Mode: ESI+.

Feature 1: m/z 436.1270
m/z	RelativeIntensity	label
85.1019	45	C6H13+
110.0704	16
119.8689	16
122.0715	17	C6H8N3+
149.0235	104	C8H5O3+
175.9946	17
176.0702	17	C10H10NO2+
243.1343	20
289.0608	300
304.0837	334	C11H15N5NaO2S+
358.3897	21
390.1358	18
421.1028	304	C15H20N5NaO6S+•
436.1259	1000	C16H23N5NaO6S+ (precursor)
Identity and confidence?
Ion C16H23N5NaO6S+, likely [M+Na]+ of C16H23N5O6S; structure open. Class: Purine nucleosides. This ion alone may not settle the call. (p = 0.90). Retention 3.2 min.

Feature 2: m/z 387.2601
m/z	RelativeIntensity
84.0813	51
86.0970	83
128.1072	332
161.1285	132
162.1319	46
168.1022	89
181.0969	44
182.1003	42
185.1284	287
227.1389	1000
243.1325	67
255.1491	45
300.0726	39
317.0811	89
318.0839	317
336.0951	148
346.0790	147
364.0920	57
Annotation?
Low-mass fragments fit 128.1072 C7H14NO+, 86.0970 C5H12N+, 84.0813 C5H10N+. Retention 3.2 min.

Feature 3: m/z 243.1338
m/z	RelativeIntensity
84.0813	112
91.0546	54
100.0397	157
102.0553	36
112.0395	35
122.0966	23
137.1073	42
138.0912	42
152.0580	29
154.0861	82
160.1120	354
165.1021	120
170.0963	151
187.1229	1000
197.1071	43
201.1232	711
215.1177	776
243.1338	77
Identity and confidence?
Best ion formula, uncertain: C11H19N2O4+. Much of the strong signal is not assigned to this ion. Retention 3.3 min.

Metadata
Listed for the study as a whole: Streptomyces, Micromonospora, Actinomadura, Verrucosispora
Acquired on: Q Exactive
Extract: ethyl acetate
Strain: PTE-028
Medium: medium A1
Material: bacterial culture crude extract
Time: 7 days
Method: Q Exactive, C18, positive mode
Study: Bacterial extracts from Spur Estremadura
